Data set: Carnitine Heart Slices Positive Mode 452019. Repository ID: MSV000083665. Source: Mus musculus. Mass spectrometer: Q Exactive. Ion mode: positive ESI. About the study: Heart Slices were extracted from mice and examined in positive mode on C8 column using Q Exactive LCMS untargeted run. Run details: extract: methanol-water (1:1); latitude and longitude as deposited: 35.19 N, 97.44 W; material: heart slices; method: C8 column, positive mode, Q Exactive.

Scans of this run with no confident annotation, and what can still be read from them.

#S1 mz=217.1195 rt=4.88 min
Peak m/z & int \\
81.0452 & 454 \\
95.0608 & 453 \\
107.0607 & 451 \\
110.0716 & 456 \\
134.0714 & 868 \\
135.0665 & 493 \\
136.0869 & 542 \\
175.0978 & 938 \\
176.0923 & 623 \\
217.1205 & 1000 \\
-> Best ion formula, uncertain: C10H13N6+. Estimated probability 0.53.
Annotated peaks: 81.0452 C4H5N2+ | 95.0608 C5H7N2+ | 107.0607 C6H7N2+ | 110.0716 C5H8N3+ | 134.0714 C7H8N3+ loss of C3H5N3 | 135.0665 C6H7N4+ loss of C4H6N2 | 136.0869 C7H10N3+ loss of C3H3N3 | 175.0978 C9H11N4+ loss of CH2N2 | 217.1205 C10H13N6+ precursor

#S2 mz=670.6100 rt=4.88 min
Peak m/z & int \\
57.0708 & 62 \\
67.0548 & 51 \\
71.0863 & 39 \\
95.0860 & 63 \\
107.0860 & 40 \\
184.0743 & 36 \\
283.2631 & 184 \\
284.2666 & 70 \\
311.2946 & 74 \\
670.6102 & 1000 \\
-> Probably Cer 42:2;O2, C42H81NO3, as [M+Na]+. This ion alone may not settle the call. Estimated probability 0.88.
Annotated peaks: 57.0708 C4H9+ | 67.0548 C5H7+ | 71.0863 C5H11+ | 95.0860 C7H11+ | 107.0860 C8H11+ | 283.2631 C18H35O2+ | 311.2946 C20H39O2+ | 670.6102 C42H81NNaO3+ precursor

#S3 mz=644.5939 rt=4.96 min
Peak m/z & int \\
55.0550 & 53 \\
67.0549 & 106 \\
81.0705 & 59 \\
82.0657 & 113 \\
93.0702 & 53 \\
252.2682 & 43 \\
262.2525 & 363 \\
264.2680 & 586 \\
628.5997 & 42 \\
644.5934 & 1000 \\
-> Low-mass fragments fit 93.0702 C7H9+, 82.0657 C5H8N+, 81.0705 C6H9+, 67.0549 C5H7+, 55.0550 C4H7+. No formula scored well. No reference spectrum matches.

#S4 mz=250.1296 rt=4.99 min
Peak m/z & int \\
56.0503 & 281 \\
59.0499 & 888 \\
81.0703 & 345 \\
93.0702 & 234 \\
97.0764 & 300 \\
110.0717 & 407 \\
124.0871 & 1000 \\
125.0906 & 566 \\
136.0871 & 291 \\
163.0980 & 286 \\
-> Best ion formula, uncertain: C11H16N5O2+. Estimated probability 0.52.
Annotated peaks: 56.0503 C3H6N+ | 59.0499 C3H7O+ | 81.0703 C6H9+ | 93.0702 C7H9+ | 97.0764 C5H9N2+ | 110.0717 C5H8N3+ | 124.0871 C6H10N3+ | 136.0871 C7H10N3+ | 163.0980 C8H11N4+ loss of C3H5NO2
Candidates for C11H15N5O2 [M+H]+, with the chance of each: O=C(O)C(Cc1cnc[nH]1)NCCc1cnc[nH]1 (in silico): 0.15 | other: 0.85

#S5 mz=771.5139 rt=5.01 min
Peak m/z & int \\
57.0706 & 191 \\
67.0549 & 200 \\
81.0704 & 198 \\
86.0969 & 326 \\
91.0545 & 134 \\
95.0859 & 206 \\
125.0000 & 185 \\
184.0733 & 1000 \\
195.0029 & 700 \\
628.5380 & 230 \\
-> Low-mass fragments fit 95.0859 C7H11+, 91.0545 C7H7+, 86.0969 C5H12N+, 81.0704 C6H9+, 67.0549 C5H7+, 57.0706 C4H9+. No formula scored well. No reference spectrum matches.

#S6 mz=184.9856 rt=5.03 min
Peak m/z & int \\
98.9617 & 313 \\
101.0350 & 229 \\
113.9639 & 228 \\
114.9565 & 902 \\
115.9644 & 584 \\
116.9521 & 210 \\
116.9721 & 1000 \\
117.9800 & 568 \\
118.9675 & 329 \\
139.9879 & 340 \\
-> Reads as inorganic or metal-containing ion. Estimated probability 0.80.

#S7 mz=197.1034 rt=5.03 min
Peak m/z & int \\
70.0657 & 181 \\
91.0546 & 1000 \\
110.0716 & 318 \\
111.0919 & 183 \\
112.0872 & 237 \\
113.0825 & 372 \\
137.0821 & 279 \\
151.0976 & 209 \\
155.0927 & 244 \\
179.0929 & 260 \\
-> Ion C8H13N4O2+, likely [M+H]+ of C8H12N4O2; structure open. A better scan would help confirm this. Estimated probability 0.79.
Annotated peaks: 70.0657 C4H8N+ | 110.0716 C5H8N3+ loss of C3H5NO2 | 111.0919 C6H11N2+ loss of C2H2N2O2 | 112.0872 C5H10N3+ loss of C3H3NO2 | 113.0825 C4H9N4+ loss of C4H4O2 | 137.0821 C6H9N4+ loss of C2H4O2 | 151.0976 C7H11N4+ loss of CH2O2 | 155.0927 C6H11N4O+ loss of C2H2O | 179.0929 C8H11N4O+ loss of H2O

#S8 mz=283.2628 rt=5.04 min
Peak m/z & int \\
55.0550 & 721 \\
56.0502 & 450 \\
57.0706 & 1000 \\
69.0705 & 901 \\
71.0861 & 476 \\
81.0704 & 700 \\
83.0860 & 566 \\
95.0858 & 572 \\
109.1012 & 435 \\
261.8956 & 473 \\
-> Ion C18H35O2+, likely [M+H]+ of C18H34O2; structure open. Class: Fatty Acyls. Estimated probability 0.80.
Annotated peaks: 55.0550 C4H7+ | 57.0706 C4H9+ | 69.0705 C5H9+ | 71.0861 C5H11+ | 81.0704 C6H9+ | 83.0860 C6H11+ | 95.0858 C7H11+ | 109.1012 C8H13+

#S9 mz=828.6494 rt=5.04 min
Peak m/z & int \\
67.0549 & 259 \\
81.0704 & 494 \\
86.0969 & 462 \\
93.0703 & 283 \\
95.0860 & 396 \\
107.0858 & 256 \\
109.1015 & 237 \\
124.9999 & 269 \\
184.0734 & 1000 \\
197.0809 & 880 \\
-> Ion C47H91NO8P+, likely [M+H]+ of C47H90NO8P; structure open. Class: Glycerophospholipids. A better scan would help confirm this. Estimated probability 0.87.
Annotated peaks: 67.0549 C5H7+ | 81.0704 C6H9+ | 86.0969 C5H12N+ | 93.0703 C7H9+ | 95.0860 C7H11+ | 107.0858 C8H11+ | 109.1015 C8H13+ | 124.9999 C2H6O4P+ | 184.0734 C5H15NO4P+ | 197.0809 C10H13O4+

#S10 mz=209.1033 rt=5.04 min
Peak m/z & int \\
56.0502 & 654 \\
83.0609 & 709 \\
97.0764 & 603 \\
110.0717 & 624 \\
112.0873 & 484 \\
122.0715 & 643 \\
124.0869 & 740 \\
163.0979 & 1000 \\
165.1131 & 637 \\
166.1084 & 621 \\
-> Ion formula C9H13N4O2+; adduct and structure open. A better scan would help confirm this. Estimated probability 0.93.
Annotated peaks: 56.0502 C3H6N+ | 83.0609 C4H7N2+ | 97.0764 C5H9N2+ | 110.0717 C5H8N3+ loss of C4H5NO2 | 112.0873 C5H10N3+ loss of C4H3NO2 | 122.0715 C6H8N3+ loss of C3H5NO2 | 124.0869 C6H10N3+ loss of C3H3NO2 | 163.0979 C8H11N4+ loss of CH2O2 | 165.1131 C8H13N4+ loss of CO2
Candidates for C9H14N4O3 [M+H-H2O]+, with the chance of each: Carnosine, NCCC(=O)NC(Cc1cnc[nH]1)C(=O)O: 0.18 | other: 0.82

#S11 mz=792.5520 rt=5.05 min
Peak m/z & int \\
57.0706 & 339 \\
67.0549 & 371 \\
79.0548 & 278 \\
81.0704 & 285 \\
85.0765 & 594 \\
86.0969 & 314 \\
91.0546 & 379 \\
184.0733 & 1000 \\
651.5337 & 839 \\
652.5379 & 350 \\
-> Best ion formula, uncertain: C45H79NO8P+. Class: Glycerophospholipids. Estimated probability 0.88.
Annotated peaks: 57.0706 C4H9+ | 67.0549 C5H7+ | 79.0548 C6H7+ | 81.0704 C6H9+ | 86.0969 C5H12N+ | 91.0546 C7H7+ | 184.0733 C5H15NO4P+

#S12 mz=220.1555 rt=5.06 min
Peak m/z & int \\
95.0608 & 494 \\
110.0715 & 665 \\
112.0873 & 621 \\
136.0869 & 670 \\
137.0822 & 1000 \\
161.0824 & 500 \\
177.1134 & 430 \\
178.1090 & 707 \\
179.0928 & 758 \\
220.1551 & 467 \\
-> Best ion formula, uncertain: C11H18N5+. Estimated probability 0.52.
Annotated peaks: 95.0608 C5H7N2+ | 110.0715 C5H8N3+ | 112.0873 C5H10N3+ | 136.0869 C7H10N3+ loss of C4H8N2 | 137.0822 C6H9N4+ loss of C5H9N | 161.0824 C8H9N4+ loss of C3H9N | 178.1090 C8H12N5+ loss of C3H6 | 220.1551 C11H18N5+ precursor

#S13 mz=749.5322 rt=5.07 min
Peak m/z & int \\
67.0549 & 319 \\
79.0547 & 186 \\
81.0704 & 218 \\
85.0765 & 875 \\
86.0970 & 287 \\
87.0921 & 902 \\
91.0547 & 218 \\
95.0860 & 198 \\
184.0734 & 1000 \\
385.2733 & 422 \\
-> Low-mass fragments fit 95.0860 C7H11+, 91.0547 C7H7+, 87.0921 C4H11N2+, 86.0970 C5H12N+, 85.0765 C4H9N2+, 81.0704 C6H9+, 79.0547 C6H7+, 67.0549 C5H7+. No formula scored well. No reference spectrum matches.

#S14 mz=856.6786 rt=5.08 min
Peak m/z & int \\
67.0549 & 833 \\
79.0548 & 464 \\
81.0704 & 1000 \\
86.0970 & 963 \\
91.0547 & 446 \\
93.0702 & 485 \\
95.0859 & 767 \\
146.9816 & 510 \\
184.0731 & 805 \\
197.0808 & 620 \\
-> Low-mass fragments fit 95.0859 C7H11+, 93.0702 C7H9+, 91.0547 C7H7+, 86.0970 C5H12N+, 81.0704 C6H9+, 79.0548 C6H7+, 67.0549 C5H7+. No formula scored well. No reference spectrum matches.

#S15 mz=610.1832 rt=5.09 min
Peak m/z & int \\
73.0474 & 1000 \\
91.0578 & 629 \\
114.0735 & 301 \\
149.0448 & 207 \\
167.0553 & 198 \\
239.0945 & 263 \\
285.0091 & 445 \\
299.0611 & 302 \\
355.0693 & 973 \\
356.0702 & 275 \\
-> Reads as siloxane background ion. Estimated probability 0.95.
